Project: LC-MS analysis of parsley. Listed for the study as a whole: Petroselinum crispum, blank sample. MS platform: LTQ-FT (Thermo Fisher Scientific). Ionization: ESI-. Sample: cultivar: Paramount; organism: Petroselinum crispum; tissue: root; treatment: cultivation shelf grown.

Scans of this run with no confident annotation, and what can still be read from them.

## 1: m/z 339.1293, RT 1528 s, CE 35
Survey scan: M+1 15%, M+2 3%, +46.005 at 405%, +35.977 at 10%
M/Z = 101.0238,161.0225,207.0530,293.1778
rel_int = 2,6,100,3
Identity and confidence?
Composition C13H23O10-; not identified further. This scan alone may not settle the call.

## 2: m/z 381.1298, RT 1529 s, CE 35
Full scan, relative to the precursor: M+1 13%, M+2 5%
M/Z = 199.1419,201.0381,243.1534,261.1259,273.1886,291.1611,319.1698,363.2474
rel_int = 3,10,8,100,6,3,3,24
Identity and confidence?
Composition C17H21N2O8-; not identified further. This scan alone may not settle the call.

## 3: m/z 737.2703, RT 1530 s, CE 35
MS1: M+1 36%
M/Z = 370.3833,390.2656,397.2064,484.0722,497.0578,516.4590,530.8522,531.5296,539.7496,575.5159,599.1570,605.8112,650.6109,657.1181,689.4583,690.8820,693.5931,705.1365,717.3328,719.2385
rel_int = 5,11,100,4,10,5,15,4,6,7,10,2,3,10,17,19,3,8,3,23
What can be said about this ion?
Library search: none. Formula candidates: C41H41N2O11- 0.14.

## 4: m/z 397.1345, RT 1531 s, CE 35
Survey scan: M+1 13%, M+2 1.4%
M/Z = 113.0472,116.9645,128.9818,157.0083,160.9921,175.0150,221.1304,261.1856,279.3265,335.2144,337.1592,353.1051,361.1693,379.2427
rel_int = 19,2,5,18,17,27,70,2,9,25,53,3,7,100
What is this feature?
Composition C15H25O12-; not identified further. This scan alone may not settle the call. Much of the strong signal is not assigned to this ion.

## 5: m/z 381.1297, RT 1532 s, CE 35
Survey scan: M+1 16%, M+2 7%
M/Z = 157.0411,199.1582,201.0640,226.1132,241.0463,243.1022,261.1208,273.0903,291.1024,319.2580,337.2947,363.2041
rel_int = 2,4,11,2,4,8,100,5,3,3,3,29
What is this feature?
Composition C17H21N2O8-; not identified further. This scan alone may not settle the call.

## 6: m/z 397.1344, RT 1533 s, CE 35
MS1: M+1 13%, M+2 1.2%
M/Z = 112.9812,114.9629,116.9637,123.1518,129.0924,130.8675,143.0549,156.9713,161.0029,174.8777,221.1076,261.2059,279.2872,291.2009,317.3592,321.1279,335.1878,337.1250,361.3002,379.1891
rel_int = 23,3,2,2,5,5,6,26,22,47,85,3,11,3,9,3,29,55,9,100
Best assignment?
Composition C15H25O12-; not identified further. This scan alone may not settle the call. Much of the strong signal is not assigned to this ion.

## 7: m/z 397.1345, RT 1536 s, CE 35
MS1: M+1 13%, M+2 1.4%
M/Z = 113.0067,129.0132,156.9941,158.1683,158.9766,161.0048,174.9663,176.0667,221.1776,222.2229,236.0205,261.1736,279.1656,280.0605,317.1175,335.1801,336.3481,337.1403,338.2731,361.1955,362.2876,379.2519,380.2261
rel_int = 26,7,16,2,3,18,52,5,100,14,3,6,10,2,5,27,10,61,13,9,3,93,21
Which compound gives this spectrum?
Composition C15H25O12-; not identified further. This scan alone may not settle the call. Much of the strong signal is not assigned to this ion.

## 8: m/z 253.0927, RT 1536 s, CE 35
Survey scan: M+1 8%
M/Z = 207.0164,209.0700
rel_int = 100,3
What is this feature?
Composition C9H17O8-; not identified further. This scan alone may not settle the call. Much of the strong signal is not assigned to this ion.
